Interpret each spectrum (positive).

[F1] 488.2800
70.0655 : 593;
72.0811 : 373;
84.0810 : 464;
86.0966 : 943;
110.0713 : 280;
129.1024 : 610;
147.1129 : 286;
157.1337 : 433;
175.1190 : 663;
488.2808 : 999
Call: C20H38N7O7+; most likely C20H37N7O7 as [M+H]+. No structure assigned. A better scan would help confirm this. (p = 0.87). RT 0.4 min.
Peak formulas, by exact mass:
- m/z 488.2808 C20H38N7O7+ (precursor)
- m/z 175.1190 C6H15N4O2+
- m/z 157.1337 C8H17N2O+
- m/z 147.1129 C6H15N2O2+
- m/z 129.1024 C6H13N2O+
- m/z 110.0713 C5H8N3+
- m/z 86.0966 C5H12N+
- m/z 84.0810 C5H10N+
- m/z 72.0811 C4H10N+
- m/z 70.0655 C4H8N+

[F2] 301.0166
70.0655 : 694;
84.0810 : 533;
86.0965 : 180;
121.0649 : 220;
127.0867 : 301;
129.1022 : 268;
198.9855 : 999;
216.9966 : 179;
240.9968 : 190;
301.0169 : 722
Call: Losses from the precursor: C2H4O2 to 240.9968. Low-mass fragments fit 86.0965 C5H12N+, 84.0810 C5H10N+, 70.0655 C4H8N+. Possible markers: 86.0965 (leucine or isoleucine immonium), 84.0810 (lysine or pipecolate immonium), 70.0655 (proline immonium). No confident formula. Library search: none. RT 0.3 min.

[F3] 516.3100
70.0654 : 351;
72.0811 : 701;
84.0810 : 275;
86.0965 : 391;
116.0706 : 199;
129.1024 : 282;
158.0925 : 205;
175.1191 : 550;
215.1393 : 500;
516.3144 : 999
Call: Low-mass fragments fit 158.0925 C6H12N3O2+, 129.1024 C6H13N2O+, 116.0706 C5H10NO2+, 86.0965 C5H12N+, 84.0810 C5H10N+, 72.0811 C4H10N+, 70.0654 C4H8N+. Possible markers: 86.0965 (leucine or isoleucine immonium), 84.0810 (lysine or pipecolate immonium), 70.0654 (proline immonium). No confident formula. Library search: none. RT 0.4 min.

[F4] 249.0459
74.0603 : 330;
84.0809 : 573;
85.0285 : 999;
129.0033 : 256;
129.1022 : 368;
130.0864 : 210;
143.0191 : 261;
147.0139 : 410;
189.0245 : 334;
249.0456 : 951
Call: Losses from the precursor: C2H4O2 to 189.0245. Candidate ion formulas, none certain: C9H14ClN2O2S+ 0.16; C8H14N2O3PS+ 0.12. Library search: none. RT 0.3 min.

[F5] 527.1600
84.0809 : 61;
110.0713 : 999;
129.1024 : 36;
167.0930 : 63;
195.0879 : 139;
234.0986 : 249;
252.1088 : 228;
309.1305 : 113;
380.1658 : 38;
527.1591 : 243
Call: The ion is C18H32NaO16+. A better scan would help confirm this. RT 0.3 min.

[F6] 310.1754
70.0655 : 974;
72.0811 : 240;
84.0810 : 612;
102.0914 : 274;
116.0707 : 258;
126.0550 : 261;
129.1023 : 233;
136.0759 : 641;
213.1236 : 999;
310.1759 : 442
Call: [M+H]+ of C15H23N3O4; probably Pro-Pro-Pro, O=C(O)C1CCCN1C(=O)C1CCCN1C(=O)C1CCCN1 or a near isomer. (p = 0.71). RT 0.4 min.
Structure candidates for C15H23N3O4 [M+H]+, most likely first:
- Pro-Pro-Pro, O=C(O)C1CCCN1C(=O)C1CCCN1C(=O)C1CCCN1, p=0.71
- something else, p=0.29
Peak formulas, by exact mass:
- m/z 310.1759 C15H24N3O4+ (precursor)
- m/z 213.1236 C10H17N2O3+ (loss of C5H7NO)
- m/z 136.0759 C8H10NO+ (loss of C7H14N2O3)
- m/z 129.1023 C6H13N2O+ (loss of C9H11NO3)
- m/z 126.0550 C6H8NO2+ (loss of C9H16N2O2)
- m/z 116.0707 C5H10NO2+ (loss of C10H14N2O2)
- m/z 102.0914 C5H12NO+
- m/z 84.0810 C5H10N+
- m/z 72.0811 C4H10N+
- m/z 70.0655 C4H8N+

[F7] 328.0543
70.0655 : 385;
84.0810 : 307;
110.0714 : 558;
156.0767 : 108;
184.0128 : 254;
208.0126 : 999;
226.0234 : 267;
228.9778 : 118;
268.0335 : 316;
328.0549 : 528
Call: Losses from the precursor: C2H4O2 to 268.0335. Low-mass fragments fit 156.0767 C6H10N3O2+, 110.0714 C5H8N3+, 84.0810 C5H10N+, 70.0655 C4H8N+. Possible markers: 110.0714 (histidine immonium), 84.0810 (lysine or pipecolate immonium), 70.0655 (proline immonium). Candidate ion formulas, none certain: C10H15KN3O7+ 0.11. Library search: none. RT 0.3 min.

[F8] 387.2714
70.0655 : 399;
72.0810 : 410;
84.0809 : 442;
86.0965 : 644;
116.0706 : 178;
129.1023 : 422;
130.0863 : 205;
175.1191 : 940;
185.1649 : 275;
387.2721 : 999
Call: [M+H]+ of C17H34N6O4; a weak lead is isoleucylvalylarginine, CCC(C)C(N)C(=O)NC(C(=O)NC(CCCN=C(N)N)C(=O)O)C(C)C or something close to it. (p = 0.52). RT 0.4 min.
Structure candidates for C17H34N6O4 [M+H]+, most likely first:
- isoleucylvalylarginine, CCC(C)C(N)C(=O)NC(C(=O)NC(CCCN=C(N)N)C(=O)O)C(C)C, p=0.19
- leucylvalylarginine, CC(C)CC(N)C(=O)NC(C(=O)NC(CCCNC(=N)N)C(=O)O)C(C)C, p=0.08
- valylleucylarginine, CC(C)CC(NC(=O)C(N)C(C)C)C(=O)NC(CCCN=C(N)N)C(=O)O, p=0.05
- VIR, CCC(C)C(NC(=O)C(N)C(C)C)C(=O)NC(CCCN=C(N)N)C(=O)O, p=0.05
- something else, p=0.63
Peak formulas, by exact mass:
- m/z 387.2721 C17H35N6O4+ (precursor)
- m/z 185.1649 C10H21N2O+
- m/z 175.1191 C6H15N4O2+
- m/z 130.0863 C6H12NO2+
- m/z 129.1023 C6H13N2O+
- m/z 116.0706 C5H10NO2+
- m/z 86.0965 C5H12N+
- m/z 84.0809 C5H10N+
- m/z 72.0810 C4H10N+
- m/z 70.0655 C4H8N+

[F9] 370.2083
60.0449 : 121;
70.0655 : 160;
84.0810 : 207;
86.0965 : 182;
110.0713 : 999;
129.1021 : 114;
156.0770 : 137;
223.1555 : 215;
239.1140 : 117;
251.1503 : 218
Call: C16H28N5O5+; most likely C16H27N5O5 as [M+H]+. No structure assigned. (p = 0.75). RT 0.4 min.
Peak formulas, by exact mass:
- m/z 251.1503 C12H19N4O2+ (loss of C4H9NO3)
- m/z 239.1140 C10H15N4O3+ (loss of C6H13NO2)
- m/z 223.1555 C11H19N4O+ (loss of C5H9NO4)
- m/z 156.0770 C6H10N3O2+
- m/z 129.1021 C6H13N2O+
- m/z 110.0713 C5H8N3+
- m/z 86.0965 C5H12N+
- m/z 84.0810 C5H10N+
- m/z 70.0655 C4H8N+
- m/z 60.0449 C2H6NO+

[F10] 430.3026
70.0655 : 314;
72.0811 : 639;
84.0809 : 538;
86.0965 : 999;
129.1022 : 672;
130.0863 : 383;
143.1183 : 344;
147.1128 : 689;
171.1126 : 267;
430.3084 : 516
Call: Low-mass fragments fit 147.1128 C6H15N2O2+, 143.1183 C7H15N2O+, 130.0863 C6H12NO2+, 129.1022 C6H13N2O+, 86.0965 C5H12N+, 84.0809 C5H10N+, 72.0811 C4H10N+, 70.0655 C4H8N+. Possible markers: 84.0809 (lysine or pipecolate immonium), 70.0655 (proline immonium). Candidate ion formulas, none certain: C20H40N5O5+ 0.20. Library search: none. RT 0.4 min.

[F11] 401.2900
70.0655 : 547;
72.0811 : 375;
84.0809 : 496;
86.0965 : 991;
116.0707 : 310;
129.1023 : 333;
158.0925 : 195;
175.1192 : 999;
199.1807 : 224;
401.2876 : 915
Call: Low-mass fragments fit 158.0925 C6H12N3O2+, 129.1023 C6H13N2O+, 116.0707 C5H10NO2+, 86.0965 C5H12N+, 84.0809 C5H10N+, 72.0811 C4H10N+, 70.0655 C4H8N+. Possible markers: 86.0965 (leucine or isoleucine immonium), 84.0809 (lysine or pipecolate immonium), 70.0655 (proline immonium). Candidate ion formulas, none certain: C23H37N4O2+ 0.17. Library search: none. RT 0.4 min.

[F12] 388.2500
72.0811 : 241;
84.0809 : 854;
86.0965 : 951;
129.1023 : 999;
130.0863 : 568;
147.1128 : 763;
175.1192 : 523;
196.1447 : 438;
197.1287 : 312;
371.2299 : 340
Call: Low-mass fragments fit 147.1128 C6H15N2O2+, 130.0863 C6H12NO2+, 129.1023 C6H13N2O+, 86.0965 C5H12N+, 84.0809 C5H10N+, 72.0811 C4H10N+. Possible markers: 86.0965 (leucine or isoleucine immonium), 84.0809 (lysine or pipecolate immonium). No confident formula. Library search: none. RT 0.3 min.

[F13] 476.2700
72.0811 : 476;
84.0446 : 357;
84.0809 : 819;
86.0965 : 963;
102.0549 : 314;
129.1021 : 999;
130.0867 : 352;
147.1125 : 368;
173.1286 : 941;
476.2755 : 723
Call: Low-mass fragments fit 173.1286 C8H17N2O2+, 147.1125 C6H15N2O2+, 130.0867 C6H12NO2+, 129.1021 C6H13N2O+, 102.0549 C4H8NO2+, 86.0965 C5H12N+, 84.0809 C5H10N+, 84.0446 C4H6NO+, 72.0811 C4H10N+. Possible markers: 86.0965 (leucine or isoleucine immonium), 84.0809 (lysine or pipecolate immonium), 84.0446 (glutamate or glutamine fragment). No confident formula. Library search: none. RT 0.4 min.

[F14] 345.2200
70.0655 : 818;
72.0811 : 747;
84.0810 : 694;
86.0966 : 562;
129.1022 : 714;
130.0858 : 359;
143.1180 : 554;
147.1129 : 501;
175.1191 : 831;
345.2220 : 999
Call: Low-mass fragments fit 147.1129 C6H15N2O2+, 143.1180 C7H15N2O+, 129.1022 C6H13N2O+, 86.0966 C5H12N+, 84.0810 C5H10N+, 72.0811 C4H10N+, 70.0655 C4H8N+. Possible markers: 86.0966 (leucine or isoleucine immonium), 84.0810 (lysine or pipecolate immonium), 70.0655 (proline immonium). No confident formula. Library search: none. RT 0.4 min.

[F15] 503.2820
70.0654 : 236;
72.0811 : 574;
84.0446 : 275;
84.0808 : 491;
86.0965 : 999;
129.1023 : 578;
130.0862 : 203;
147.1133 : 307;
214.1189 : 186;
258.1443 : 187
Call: Best ion formula, uncertain: C21H39N6O8+. This ion alone may not settle the call. (p = 0.82). RT 0.5 min.
Peak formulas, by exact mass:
- m/z 258.1443 C11H20N3O4+
- m/z 214.1189 C9H16N3O3+
- m/z 147.1133 C6H15N2O2+
- m/z 130.0862 C6H12NO2+
- m/z 129.1023 C6H13N2O+
- m/z 86.0965 C5H12N+
- m/z 84.0808 C5H10N+
- m/z 84.0446 C4H6NO+
- m/z 72.0811 C4H10N+
- m/z 70.0654 C4H8N+

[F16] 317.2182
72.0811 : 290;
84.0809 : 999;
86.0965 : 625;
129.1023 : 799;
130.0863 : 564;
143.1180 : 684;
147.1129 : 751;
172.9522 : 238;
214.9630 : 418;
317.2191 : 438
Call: [M+H]+ of C14H28N4O4; a weak lead is isoleucylglycyllysine, CCC(C)C(N)C(=O)NCC(=O)NC(CCCCN)C(=O)O or something close to it. (p = 0.52). RT 0.3 min.
Structure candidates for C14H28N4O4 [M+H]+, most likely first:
- leucylglycyllysine, CC(C)CC(N)C(=O)NCC(=O)NC(CCCCN)C(=O)O, p=0.09
- isoleucylglycyllysine, CCC(C)C(N)C(=O)NCC(=O)NC(CCCCN)C(=O)O, p=0.07
- glycylisoleucyllysine, CCC(C)C(NC(=O)CN)C(=O)NC(CCCCN)C(=O)O, p=0.04
- something else, p=0.80
Peak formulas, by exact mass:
- m/z 317.2191 C14H29N4O4+ (precursor)
- m/z 147.1129 C6H15N2O2+ (loss of C8H14N2O2)
- m/z 143.1180 C7H15N2O+ (loss of C7H14N2O3)
- m/z 130.0863 C6H12NO2+ (loss of C8H17N3O2)
- m/z 129.1023 C6H13N2O+ (loss of C8H16N2O3)
- m/z 86.0965 C5H12N+
- m/z 84.0809 C5H10N+
- m/z 72.0811 C4H10N+

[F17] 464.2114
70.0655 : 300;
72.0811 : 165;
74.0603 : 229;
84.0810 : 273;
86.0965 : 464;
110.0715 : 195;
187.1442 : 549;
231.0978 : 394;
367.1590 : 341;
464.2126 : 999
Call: Best ion formula, uncertain: C19H31N5NaO7+. A better scan would help confirm this. (p = 0.69). RT 0.5 min.
Peak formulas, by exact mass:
- m/z 464.2126 C19H31N5NaO7+ (precursor)
- m/z 367.1590 C14H24N4NaO6+ (loss of C5H7NO)
- m/z 231.0978 C9H15N2O5+
- m/z 187.1442 C9H19N2O2+
- m/z 110.0715 C5H8N3+
- m/z 86.0965 C5H12N+
- m/z 84.0810 C5H10N+
- m/z 74.0603 C3H8NO+
- m/z 72.0811 C4H10N+
- m/z 70.0655 C4H8N+

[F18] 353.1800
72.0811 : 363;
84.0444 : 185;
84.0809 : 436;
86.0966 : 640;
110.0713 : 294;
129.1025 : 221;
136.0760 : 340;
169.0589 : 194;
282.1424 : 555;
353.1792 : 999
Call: C14H26N4NaO5+; most likely C14H26N4O5 as [M+Na]+. No structure assigned. This ion alone may not settle the call. (p = 0.84). RT 0.5 min.
Peak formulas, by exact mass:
- m/z 353.1792 C14H26N4NaO5+ (precursor)
- m/z 282.1424 C11H21N3NaO4+ (loss of C3H5NO)
- m/z 169.0589 C5H10N2NaO3+ (loss of C9H16N2O2)
- m/z 136.0760 C8H10NO+
- m/z 129.1025 C6H13N2O+
- m/z 110.0713 C5H8N3+
- m/z 86.0966 C5H12N+
- m/z 84.0809 C5H10N+
- m/z 84.0444 C4H6NO+
- m/z 72.0811 C4H10N+

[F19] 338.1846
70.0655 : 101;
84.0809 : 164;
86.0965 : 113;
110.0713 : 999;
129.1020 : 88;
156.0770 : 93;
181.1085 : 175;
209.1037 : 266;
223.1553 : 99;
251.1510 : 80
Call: Low-mass fragments fit 156.0770 C6H10N3O2+, 110.0713 C5H8N3+, 86.0965 C5H12N+, 84.0809 C5H10N+, 70.0655 C4H8N+. Possible markers: 110.0713 (histidine immonium), 84.0809 (lysine or pipecolate immonium). No confident formula. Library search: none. RT 0.4 min.

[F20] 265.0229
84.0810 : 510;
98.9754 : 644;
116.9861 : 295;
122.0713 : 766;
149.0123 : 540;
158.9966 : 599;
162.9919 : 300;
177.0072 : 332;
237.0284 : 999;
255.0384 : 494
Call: Likely metal adduct ion. (p = 0.58). RT 0.3 min.

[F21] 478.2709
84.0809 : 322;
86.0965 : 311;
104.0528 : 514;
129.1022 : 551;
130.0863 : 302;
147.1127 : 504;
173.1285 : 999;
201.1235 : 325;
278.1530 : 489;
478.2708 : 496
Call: C20H40N5O6S+; most likely C20H39N5O6S as [M+H]+. No structure assigned. (p = 0.85). RT 0.5 min.
Structure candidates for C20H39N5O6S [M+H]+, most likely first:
- CCC(C)C(NC(=O)C(N)CO)C(=O)NC(CCSC)C(=O)NC(CCCCN)C(=O)O (in silico), p=0.06
- CSCCC(NC(=O)C(CC(C)C)NC(=O)C(N)CO)C(=O)NC(CCCCN)C(=O)O (in silico), p=0.04
- something else, p=0.90
Peak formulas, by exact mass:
- m/z 478.2708 C20H40N5O6S+ (precursor)
- m/z 278.1530 C11H24N3O3S+
- m/z 201.1235 C9H17N2O3+
- m/z 173.1285 C8H17N2O2+
- m/z 147.1127 C6H15N2O2+
- m/z 130.0863 C6H12NO2+
- m/z 129.1022 C6H13N2O+
- m/z 104.0528 C4H10NS+
- m/z 86.0965 C5H12N+
- m/z 84.0809 C5H10N+

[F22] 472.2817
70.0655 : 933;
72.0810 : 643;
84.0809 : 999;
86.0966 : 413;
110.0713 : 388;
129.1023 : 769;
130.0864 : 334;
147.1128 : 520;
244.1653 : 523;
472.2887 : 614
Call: Low-mass fragments fit 147.1128 C6H15N2O2+, 130.0864 C6H12NO2+, 129.1023 C6H13N2O+, 110.0713 C5H8N3+, 86.0966 C5H12N+, 84.0809 C5H10N+, 72.0810 C4H10N+, 70.0655 C4H8N+. Possible markers: 110.0713 (histidine immonium), 84.0809 (lysine or pipecolate immonium), 70.0655 (proline immonium). No confident formula. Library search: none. RT 0.4 min.

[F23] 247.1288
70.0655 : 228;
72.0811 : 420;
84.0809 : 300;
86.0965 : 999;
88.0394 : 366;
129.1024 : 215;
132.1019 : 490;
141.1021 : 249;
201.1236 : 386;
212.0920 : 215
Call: C10H19N2O5+; most likely C10H18N2O5 as [M+H]+. No structure assigned. (p = 0.98). RT 0.5 min.
Structure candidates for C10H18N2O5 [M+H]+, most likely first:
- Asp-Ile, CCC(C)C(NC(=O)C(N)CC(=O)O)C(=O)O, p=0.30
- aspartylleucine, CC(C)CC(NC(=O)C(N)CC(=O)O)C(=O)O, p=0.18
- something else, p=0.52
Peak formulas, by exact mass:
- m/z 212.0920 C10H14NO4+ (loss of H2O + NH3)
- m/z 201.1236 C9H17N2O3+ (loss of CH2O2)
- m/z 141.1021 C7H13N2O+ (loss of C3H6O4)
- m/z 132.1019 C6H14NO2+ (loss of C4H5NO3)
- m/z 129.1024 C6H13N2O+ (loss of C4H6O4)
- m/z 88.0394 C3H6NO2+ (loss of C7H13NO3)
- m/z 86.0965 C5H12N+ (loss of C5H7NO5)
- m/z 84.0809 C5H10N+ (loss of C5H9NO5)
- m/z 72.0811 C4H10N+ (loss of C6H9NO5)
- m/z 70.0655 C4H8N+ (loss of C6H11NO5)

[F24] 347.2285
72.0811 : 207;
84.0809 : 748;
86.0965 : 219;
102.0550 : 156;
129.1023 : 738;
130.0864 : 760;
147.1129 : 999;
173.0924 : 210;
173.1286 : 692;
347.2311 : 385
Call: [M+H]+ of C15H30N4O5; a weak lead is serylisoleucyllysine, CCC(C)C(NC(=O)C(N)CO)C(=O)NC(CCCCN)C(=O)O or something close to it. (p = 0.52). RT 0.3 min.
Structure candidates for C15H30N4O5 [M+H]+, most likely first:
- isoleucylseryllysine, CCC(C)C(N)C(=O)NC(CO)C(=O)NC(CCCCN)C(=O)O, p=0.13
- Leu-Ser-Lys, CC(C)CC(N)C(=O)NC(CO)C(=O)NC(CCCCN)C(=O)O, p=0.09
- serylisoleucyllysine, CCC(C)C(NC(=O)C(N)CO)C(=O)NC(CCCCN)C(=O)O, p=0.06
- serylleucyllysine, CC(C)CC(NC(=O)C(N)CO)C(=O)NC(CCCCN)C(=O)O, p=0.05
- something else, p=0.67
Peak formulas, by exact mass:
- m/z 347.2311 C15H31N4O5+ (precursor)
- m/z 173.1286 C8H17N2O2+ (loss of C7H14N2O3)
- m/z 173.0924 C7H13N2O3+ (loss of C8H18N2O2)
- m/z 147.1129 C6H15N2O2+
- m/z 130.0864 C6H12NO2+
- m/z 129.1023 C6H13N2O+
- m/z 102.0550 C4H8NO2+
- m/z 86.0965 C5H12N+
- m/z 84.0809 C5H10N+
- m/z 72.0811 C4H10N+

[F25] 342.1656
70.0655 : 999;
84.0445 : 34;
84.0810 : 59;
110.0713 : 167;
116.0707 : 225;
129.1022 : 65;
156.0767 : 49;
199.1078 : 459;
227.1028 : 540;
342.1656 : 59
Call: [M+H]+ of C15H23N3O6; probably Pro-Glu-Pro, O=C(O)CCC(NC(=O)C1CCCN1)C(=O)N1CCCC1C(=O)O or a near isomer. (p = 0.73). RT 0.3 min.
Structure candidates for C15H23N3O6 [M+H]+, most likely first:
- Pro-Glu-Pro, O=C(O)CCC(NC(=O)C1CCCN1)C(=O)N1CCCC1C(=O)O, p=0.73
- something else, p=0.27
Peak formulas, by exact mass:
- m/z 342.1656 C15H24N3O6+ (precursor)
- m/z 227.1028 C10H15N2O4+ (loss of C5H9NO2)
- m/z 199.1078 C9H15N2O3+ (loss of C6H9NO3)
- m/z 156.0767 C6H10N3O2+ (loss of C9H14O4)
- m/z 129.1022 C6H13N2O+
- m/z 116.0707 C5H10NO2+
- m/z 110.0713 C5H8N3+
- m/z 84.0810 C5H10N+
- m/z 70.0655 C4H8N+

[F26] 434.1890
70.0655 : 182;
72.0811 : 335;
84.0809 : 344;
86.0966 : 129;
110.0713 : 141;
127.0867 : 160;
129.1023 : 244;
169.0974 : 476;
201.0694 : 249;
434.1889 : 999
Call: Low-mass fragments fit 169.0974 C8H13N2O2+, 129.1023 C6H13N2O+, 127.0867 C6H11N2O+, 110.0713 C5H8N3+, 86.0966 C5H12N+, 84.0809 C5H10N+, 72.0811 C4H10N+, 70.0655 C4H8N+. Possible markers: 110.0713 (histidine immonium), 86.0966 (leucine or isoleucine immonium), 84.0809 (lysine or pipecolate immonium). Candidate ion formulas, none certain: C25H28N3O2S+ 0.45. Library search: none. RT 0.3 min.

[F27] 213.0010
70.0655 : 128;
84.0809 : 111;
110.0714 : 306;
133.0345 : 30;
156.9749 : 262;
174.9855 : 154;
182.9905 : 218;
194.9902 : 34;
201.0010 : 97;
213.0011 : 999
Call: Losses from the precursor: H2O to 194.9902, CH2O to 182.9905. No confident formula. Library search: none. RT 0.3 min.

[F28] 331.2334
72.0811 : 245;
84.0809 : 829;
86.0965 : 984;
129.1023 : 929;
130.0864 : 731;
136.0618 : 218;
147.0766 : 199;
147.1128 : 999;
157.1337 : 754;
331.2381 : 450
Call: [M+H]+ of C15H30N4O4; a weak lead is alanylisoleucyllysine, CCC(C)C(NC(=O)C(C)N)C(=O)NC(CCCCN)C(=O)O or something close to it. (p = 0.52). RT 0.3 min.
Structure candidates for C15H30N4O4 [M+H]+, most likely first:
- alanylisoleucyllysine, CCC(C)C(NC(=O)C(C)N)C(=O)NC(CCCCN)C(=O)O, p=0.08
- alanylleucyllysine, CC(C)CC(NC(=O)C(C)N)C(=O)NC(CCCCN)C(=O)O, p=0.06
- something else, p=0.86
Peak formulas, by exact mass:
- m/z 157.1337 C8H17N2O+ (loss of C7H14N2O3)
- m/z 147.1128 C6H15N2O2+ (loss of C9H16N2O2)
- m/z 147.0766 C5H11N2O3+ (loss of C10H20N2O)
- m/z 130.0864 C6H12NO2+
- m/z 129.1023 C6H13N2O+
- m/z 86.0965 C5H12N+
- m/z 84.0809 C5H10N+
- m/z 72.0811 C4H10N+

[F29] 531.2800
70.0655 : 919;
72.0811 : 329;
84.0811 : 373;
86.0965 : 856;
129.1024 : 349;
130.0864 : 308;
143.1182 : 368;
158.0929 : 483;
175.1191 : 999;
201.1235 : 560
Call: Low-mass fragments fit 143.1182 C7H15N2O+, 130.0864 C6H12NO2+, 129.1024 C6H13N2O+, 86.0965 C5H12N+, 84.0811 C5H10N+, 72.0811 C4H10N+, 70.0655 C4H8N+. Possible markers: 86.0965 (leucine or isoleucine immonium), 84.0811 (lysine or pipecolate immonium), 70.0655 (proline immonium). No confident formula. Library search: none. RT 0.4 min.

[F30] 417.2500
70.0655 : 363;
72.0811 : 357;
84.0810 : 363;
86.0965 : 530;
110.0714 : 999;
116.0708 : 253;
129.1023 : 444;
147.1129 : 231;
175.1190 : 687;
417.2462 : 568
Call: Low-mass fragments fit 147.1129 C6H15N2O2+, 129.1023 C6H13N2O+, 116.0708 C5H10NO2+, 110.0714 C5H8N3+, 86.0965 C5H12N+, 84.0810 C5H10N+, 72.0811 C4H10N+, 70.0655 C4H8N+. Possible markers: 110.0714 (histidine immonium), 86.0965 (leucine or isoleucine immonium), 84.0810 (lysine or pipecolate immonium). Candidate ion formulas, none certain: C22H33N4O4+ 0.33. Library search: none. RT 0.3 min.

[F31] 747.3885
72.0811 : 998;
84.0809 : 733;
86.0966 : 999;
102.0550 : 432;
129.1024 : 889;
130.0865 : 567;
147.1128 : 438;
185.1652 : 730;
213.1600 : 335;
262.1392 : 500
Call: [M+H]+ of C31H54N8O13; a weak lead is CC(C)CC(NC(=O)C(N)C(C)C)C(=O)NC(CO)C(=O)NCC(=O)NC(CCC(=O)O)C(=O)NC(CC(=O)O)C(=O)NC(CCCCN)C(=O)O or something close to it. (p = 0.52). RT 0.4 min.
Structure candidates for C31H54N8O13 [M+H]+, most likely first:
- CC(C)CC(NC(=O)C(N)C(C)C)C(=O)NC(CO)C(=O)NCC(=O)NC(CCC(=O)O)C(=O)NC(CC(=O)O)C(=O)NC(CCCCN)C(=O)O, p=0.33
- something else, p=0.67
Peak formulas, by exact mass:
- m/z 262.1392 C10H20N3O5+
- m/z 213.1600 C11H21N2O2+
- m/z 185.1652 C10H21N2O+
- m/z 147.1128 C6H15N2O2+
- m/z 130.0865 C6H12NO2+
- m/z 129.1024 C6H13N2O+
- m/z 102.0550 C4H8NO2+
- m/z 86.0966 C5H12N+
- m/z 84.0809 C5H10N+
- m/z 72.0811 C4H10N+

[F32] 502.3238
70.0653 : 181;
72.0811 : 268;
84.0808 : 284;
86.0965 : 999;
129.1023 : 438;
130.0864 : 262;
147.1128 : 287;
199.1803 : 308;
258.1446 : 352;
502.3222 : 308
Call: C23H44N5O7+; most likely C23H43N5O7 as [M+H]+. No structure assigned. (p = 0.90). RT 0.5 min.
Peak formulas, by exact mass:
- m/z 502.3222 C23H44N5O7+ (precursor)
- m/z 258.1446 C11H20N3O4+
- m/z 199.1803 C11H23N2O+
- m/z 147.1128 C6H15N2O2+
- m/z 130.0864 C6H12NO2+
- m/z 129.1023 C6H13N2O+
- m/z 86.0965 C5H12N+
- m/z 84.0808 C5H10N+
- m/z 72.0811 C4H10N+
- m/z 70.0653 C4H8N+

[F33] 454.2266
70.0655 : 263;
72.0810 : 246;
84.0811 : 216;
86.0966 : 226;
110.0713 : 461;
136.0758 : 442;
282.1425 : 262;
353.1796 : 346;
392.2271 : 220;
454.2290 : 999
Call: Best ion formula, uncertain: C18H33N5NaO7+. (p = 0.63). RT 0.5 min.
Structure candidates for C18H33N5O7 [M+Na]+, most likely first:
- CC(C)CC(NC(=O)C(N)CCC(N)=O)C(=O)NC(C)C(=O)NC(C(=O)O)C(C)O (in silico), p=0.09
- CCC(C)C(NC(=O)C(N)CCC(N)=O)C(=O)NC(C)C(=O)NC(C(=O)O)C(C)O (in silico), p=0.04
- something else, p=0.87
Peak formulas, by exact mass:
- m/z 454.2290 C18H33N5NaO7+ (precursor)
- m/z 392.2271 C17H31N5NaO4+ (loss of CH2O3)
- m/z 353.1796 C14H26N4NaO5+ (loss of C4H7NO2)
- m/z 282.1425 C11H21N3NaO4+ (loss of C7H12N2O3)
- m/z 136.0758 C8H10NO+
- m/z 110.0713 C5H8N3+
- m/z 86.0966 C5H12N+
- m/z 84.0811 C5H10N+
- m/z 72.0810 C4H10N+
- m/z 70.0655 C4H8N+

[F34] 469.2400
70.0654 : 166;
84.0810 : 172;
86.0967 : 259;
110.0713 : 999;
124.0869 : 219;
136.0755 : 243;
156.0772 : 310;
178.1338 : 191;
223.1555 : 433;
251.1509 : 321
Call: C20H33N6O7+; most likely C20H32N6O7 as [M+H]+. No structure assigned. (p = 0.79). RT 0.4 min.
Peak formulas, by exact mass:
- m/z 251.1509 C12H19N4O2+
- m/z 223.1555 C11H19N4O+
- m/z 178.1338 C10H16N3+
- m/z 156.0772 C6H10N3O2+
- m/z 136.0755 C8H10NO+
- m/z 124.0869 C6H10N3+
- m/z 110.0713 C5H8N3+
- m/z 86.0967 C5H12N+
- m/z 84.0810 C5H10N+
- m/z 70.0654 C4H8N+

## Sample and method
Organism: Mus musculus
MS platform: Q Exactive
Preparation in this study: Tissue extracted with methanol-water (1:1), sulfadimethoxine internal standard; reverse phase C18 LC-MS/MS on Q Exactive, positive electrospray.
Extract: methanol-water (1:1)
Method: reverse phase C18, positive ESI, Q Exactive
Dataset: ABX 3D Mouse Plates 1-16
MassIVE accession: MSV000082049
